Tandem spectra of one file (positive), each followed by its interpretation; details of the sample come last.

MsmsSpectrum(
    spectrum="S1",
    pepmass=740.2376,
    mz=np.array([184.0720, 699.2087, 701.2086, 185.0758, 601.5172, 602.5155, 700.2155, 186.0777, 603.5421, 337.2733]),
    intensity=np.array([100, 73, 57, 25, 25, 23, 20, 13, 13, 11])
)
Formula: undetermined. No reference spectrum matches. It comes off at 9.7 min.

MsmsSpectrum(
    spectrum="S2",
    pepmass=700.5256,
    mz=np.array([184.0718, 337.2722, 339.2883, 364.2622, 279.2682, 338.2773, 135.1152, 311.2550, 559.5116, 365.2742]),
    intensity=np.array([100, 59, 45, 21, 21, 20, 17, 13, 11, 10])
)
Ion formula probably C39H75NO7P+. Likely class: Glycerophospholipids. It comes off at 10.8 min.
Peak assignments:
  339.2883 = C21H39O3+
  337.2722 = C21H37O3+
  311.2550 = C19H35O3+
  279.2682 = C19H35O+
  135.1152 = C10H15+

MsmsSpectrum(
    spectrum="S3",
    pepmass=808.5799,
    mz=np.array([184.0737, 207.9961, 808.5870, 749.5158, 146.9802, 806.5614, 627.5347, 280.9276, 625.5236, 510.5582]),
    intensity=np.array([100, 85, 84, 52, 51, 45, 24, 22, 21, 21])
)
Ion C46H83NO8P+, likely [M+H]+ of C46H82NO8P; structure open. It comes off at 13.1 min.

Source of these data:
Species: Homo sapiens
Mass spectrometer: maXis
Clinical group: cystic fibrosis
Material: cystic fibrosis sputum
Treatment: uncultured sputum
Project: WinCF pH Experiment Dec 2015
MassIVE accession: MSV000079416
